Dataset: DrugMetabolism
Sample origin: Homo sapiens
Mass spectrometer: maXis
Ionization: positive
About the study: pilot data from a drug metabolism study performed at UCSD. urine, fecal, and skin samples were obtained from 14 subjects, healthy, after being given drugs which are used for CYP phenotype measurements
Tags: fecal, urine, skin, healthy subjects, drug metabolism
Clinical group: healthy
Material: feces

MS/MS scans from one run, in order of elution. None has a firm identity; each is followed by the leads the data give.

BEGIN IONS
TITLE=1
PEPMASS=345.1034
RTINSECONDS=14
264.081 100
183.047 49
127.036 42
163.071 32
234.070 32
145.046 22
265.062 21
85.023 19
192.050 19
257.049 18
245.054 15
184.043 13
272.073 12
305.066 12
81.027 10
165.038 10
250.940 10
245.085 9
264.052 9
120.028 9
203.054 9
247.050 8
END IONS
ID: Mass differences fit C6H10O5 to 183.047, C6H12O6 to 165.038. Formula: undetermined. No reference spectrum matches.

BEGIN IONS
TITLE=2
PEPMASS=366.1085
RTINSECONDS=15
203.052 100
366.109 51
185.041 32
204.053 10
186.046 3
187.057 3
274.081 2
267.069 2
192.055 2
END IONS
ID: Ranked ion formulas (unconfirmed): C19H16N3O5+ (95% of fragment height). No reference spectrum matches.

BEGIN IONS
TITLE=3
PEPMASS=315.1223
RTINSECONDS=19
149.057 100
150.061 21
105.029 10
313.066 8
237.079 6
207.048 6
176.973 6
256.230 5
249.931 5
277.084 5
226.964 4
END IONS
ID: Best ion formula, uncertain: C18H19O5+. A better scan would help confirm this. Much of the strong signal is not assigned to this ion.

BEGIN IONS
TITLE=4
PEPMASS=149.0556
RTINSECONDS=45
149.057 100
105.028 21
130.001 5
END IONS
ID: Best ion formula, uncertain: C7H10NaO2+. A better scan would help confirm this.

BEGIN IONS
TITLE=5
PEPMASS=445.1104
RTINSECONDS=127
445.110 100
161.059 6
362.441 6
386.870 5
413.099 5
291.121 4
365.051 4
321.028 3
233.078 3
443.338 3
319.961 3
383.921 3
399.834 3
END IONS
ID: Best ion formula, uncertain: C20H22NaO10+. This ion alone may not settle the call.

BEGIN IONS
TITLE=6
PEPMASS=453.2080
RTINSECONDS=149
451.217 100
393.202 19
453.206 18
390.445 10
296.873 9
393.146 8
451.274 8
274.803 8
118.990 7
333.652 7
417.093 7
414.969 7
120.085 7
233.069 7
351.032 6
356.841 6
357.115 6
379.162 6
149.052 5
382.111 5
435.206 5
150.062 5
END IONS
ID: Best ion formula, uncertain: C18H38KO10+. This ion alone may not settle the call. Much of the strong signal is not assigned to this ion.

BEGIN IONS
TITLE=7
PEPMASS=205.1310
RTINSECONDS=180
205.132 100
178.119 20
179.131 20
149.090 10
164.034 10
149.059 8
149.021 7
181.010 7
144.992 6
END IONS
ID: Composition C10H18N2NaO+; not identified further. A better scan would help confirm this.

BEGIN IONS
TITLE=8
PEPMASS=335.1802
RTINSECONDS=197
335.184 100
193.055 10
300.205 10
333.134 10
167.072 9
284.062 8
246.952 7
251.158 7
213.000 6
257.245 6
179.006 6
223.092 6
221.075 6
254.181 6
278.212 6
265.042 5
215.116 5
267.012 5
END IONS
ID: Best ion formula, uncertain: C17H28NaO5+. This ion alone may not settle the call.

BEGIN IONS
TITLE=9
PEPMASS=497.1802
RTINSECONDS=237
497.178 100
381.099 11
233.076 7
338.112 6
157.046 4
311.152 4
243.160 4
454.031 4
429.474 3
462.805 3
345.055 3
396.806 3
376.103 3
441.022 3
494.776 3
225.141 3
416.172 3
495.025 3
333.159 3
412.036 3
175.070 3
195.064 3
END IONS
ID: Composition C25H30NaO9+; not identified further. A better scan would help confirm this.

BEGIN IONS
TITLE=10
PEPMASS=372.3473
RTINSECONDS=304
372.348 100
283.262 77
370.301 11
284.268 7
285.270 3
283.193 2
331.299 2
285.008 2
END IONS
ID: [M]+ of C22H46NO3; a weak lead is 2-hexadecanoyloxyethyl-(2-hydroxyethyl)-dimethylazanium, CCCCCCCCCCCCCCCC(=O)OCC[N+](C)(C)CCO or something close to it. (p = 0.68).
Ranked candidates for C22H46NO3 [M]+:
- 0.68 2-hexadecanoyloxyethyl-(2-hydroxyethyl)-dimethylazanium, CCCCCCCCCCCCCCCC(=O)OCC[N+](C)(C)CCO
- 0.32 not listed
Peaks:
- 283.262 C18H35O2+ (loss of C4H11NO)
- 372.348 C22H46NO3+ (precursor)

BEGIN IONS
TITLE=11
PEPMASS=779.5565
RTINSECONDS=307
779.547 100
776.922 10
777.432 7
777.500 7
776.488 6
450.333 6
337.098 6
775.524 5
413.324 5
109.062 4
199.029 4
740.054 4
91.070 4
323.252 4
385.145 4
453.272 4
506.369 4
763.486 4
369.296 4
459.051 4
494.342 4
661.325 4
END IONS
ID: Best ion formula, uncertain: C39H80NaO13+. This ion alone may not settle the call.

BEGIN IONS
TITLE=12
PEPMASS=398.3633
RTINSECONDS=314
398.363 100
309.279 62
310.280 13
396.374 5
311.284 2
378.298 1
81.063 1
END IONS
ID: Best ion formula, uncertain: C24H48NO3+. A better scan would help confirm this. (p = 0.73).
Peaks:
- 309.279 C20H37O2+ (loss of C4H11NO)
- 398.363 C24H48NO3+ (precursor)

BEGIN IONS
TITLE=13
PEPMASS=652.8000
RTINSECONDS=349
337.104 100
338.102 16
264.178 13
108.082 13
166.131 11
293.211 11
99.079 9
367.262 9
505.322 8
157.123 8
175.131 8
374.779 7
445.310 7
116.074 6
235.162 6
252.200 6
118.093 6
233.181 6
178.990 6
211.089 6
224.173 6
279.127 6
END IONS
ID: By mass alone: 157.123 C9H17O2+, 108.082 C7H10N+. Formula: undetermined. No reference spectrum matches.

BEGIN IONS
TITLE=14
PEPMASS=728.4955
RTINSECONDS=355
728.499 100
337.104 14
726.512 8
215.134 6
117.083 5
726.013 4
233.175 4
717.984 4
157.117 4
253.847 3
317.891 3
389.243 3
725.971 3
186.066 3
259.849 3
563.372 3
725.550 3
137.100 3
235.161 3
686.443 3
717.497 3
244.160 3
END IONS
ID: Mass differences fit C3H6 to 686.443. Formula: undetermined. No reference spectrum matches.

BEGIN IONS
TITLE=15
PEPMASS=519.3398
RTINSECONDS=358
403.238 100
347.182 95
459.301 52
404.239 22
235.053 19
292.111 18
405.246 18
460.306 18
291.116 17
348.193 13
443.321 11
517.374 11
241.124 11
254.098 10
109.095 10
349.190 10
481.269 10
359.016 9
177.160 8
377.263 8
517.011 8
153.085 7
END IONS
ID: Best ion formula, uncertain: C30H49NO4P+. What was isolated is the M+1 isotope of that ion.

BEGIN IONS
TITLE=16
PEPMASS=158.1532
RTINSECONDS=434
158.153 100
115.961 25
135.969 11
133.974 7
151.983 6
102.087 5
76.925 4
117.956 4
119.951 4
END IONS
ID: Reads as inorganic or metal-containing ion. (p = 0.80)

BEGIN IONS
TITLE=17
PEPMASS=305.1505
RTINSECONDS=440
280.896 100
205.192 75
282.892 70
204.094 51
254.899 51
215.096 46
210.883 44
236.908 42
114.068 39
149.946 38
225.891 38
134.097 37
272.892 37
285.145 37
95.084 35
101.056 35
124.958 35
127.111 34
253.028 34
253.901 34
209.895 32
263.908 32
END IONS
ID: Mass differences fit HF to 285.145. By mass alone: 134.097 C9H12N+. Formula: undetermined. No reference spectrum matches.

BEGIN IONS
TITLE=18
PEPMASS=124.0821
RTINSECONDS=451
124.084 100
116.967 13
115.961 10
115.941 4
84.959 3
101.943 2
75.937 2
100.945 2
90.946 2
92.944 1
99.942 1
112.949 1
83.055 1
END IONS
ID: Reads as inorganic or metal-containing ion. (p = 0.80)
